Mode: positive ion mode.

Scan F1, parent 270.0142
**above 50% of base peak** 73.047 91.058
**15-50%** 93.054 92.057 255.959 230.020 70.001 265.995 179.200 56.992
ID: Reads as siloxane background ion. A better scan would help confirm this. Elutes at 15.7 min.

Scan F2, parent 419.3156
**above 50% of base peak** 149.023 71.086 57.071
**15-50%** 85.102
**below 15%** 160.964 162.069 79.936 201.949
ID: Ion C26H43O4+, likely [M+H]+ of C26H42O4; structure open. Class: Benzene and substituted derivatives. Elutes at 15.8 min.
Peaks:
149.023 C8H5O3+
85.102 C6H13+
71.086 C5H11+
57.071 C4H9+
Structure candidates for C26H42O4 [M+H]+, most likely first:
0.30 Diisononyl phthalate, CC(C)CCCCCCOC(=O)c1ccccc1C(=O)OCCCCCCC(C)C
0.05 Bis(3,5,5-trimethylhexyl) phthalate, CC(CCOC(=O)c1ccccc1C(=O)OCCC(C)CC(C)(C)C)CC(C)(C)C
0.03 bis(2,4-dimethylheptyl) benzene-1,2-dicarboxylate, CCCC(C)CC(C)COC(=O)c1ccccc1C(=O)OCC(C)CC(C)CCC
0.62 not listed

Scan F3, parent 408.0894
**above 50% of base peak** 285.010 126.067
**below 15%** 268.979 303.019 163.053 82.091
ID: Reads as siloxane background ion. Elutes at 15.6 min.

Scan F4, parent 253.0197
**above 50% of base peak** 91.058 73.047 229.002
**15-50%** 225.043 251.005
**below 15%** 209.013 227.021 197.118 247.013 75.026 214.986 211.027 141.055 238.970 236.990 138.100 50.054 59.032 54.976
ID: Likely iron adduct ion: FeC7H17O4S+. Elutes at 15.6 min.

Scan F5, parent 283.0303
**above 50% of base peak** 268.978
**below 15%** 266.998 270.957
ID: Reads as inorganic or metal-containing ion. Elutes at 15.7 min.

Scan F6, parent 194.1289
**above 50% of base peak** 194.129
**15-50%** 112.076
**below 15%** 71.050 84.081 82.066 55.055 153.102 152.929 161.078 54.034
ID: Ion C10H16N3O+, likely [M+H]+ of C10H15N3O; structure open. Elutes at 15.7 min.
Peaks:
194.129 C10H16N3O+ (precursor)
153.102 C8H13N2O+
112.076 C6H10NO+
84.081 C5H10N+
82.066 C5H8N+
71.050 C4H7O+
55.055 C4H7+
54.034 C3H4N+

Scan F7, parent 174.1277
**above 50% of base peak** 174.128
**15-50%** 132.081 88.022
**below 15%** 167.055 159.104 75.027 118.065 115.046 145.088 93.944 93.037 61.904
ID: [M+H]+ of C12H15N; a weak lead is 2,2,4-Trimethyl-1,2-dihydroquinoline, CC1=CC(C)(C)Nc2ccccc21 or something close to it. Elutes at 15.6 min.

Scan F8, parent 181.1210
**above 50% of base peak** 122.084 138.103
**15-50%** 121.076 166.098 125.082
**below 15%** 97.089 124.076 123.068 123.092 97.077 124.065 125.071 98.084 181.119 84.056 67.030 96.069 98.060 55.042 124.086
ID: Low-mass fragments fit 166.098 C8H12N3O+, 138.103 C7H12N3+, 125.082 C5H9N4+, 125.071 C6H9N2O+, 124.076 C7H10NO+, 123.092 C7H11N2+, 121.076 C7H9N2+, 84.056 C3H6N3+. Elutes at 15.7 min.

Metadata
Source given for the study: environmental samples
Mass spectrometer: Q Exactive HF
Preparation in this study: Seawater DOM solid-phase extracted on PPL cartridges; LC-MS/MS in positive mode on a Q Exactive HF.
This injection: material: seawater dissolved organic matter; setting: incubation experiment E2; method: LC-MS/MS positive mode, Q Exactive HF; extract: PPL solid-phase extraction
Data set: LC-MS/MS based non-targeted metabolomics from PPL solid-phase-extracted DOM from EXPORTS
Keywords: DOM, LC-MS/MS
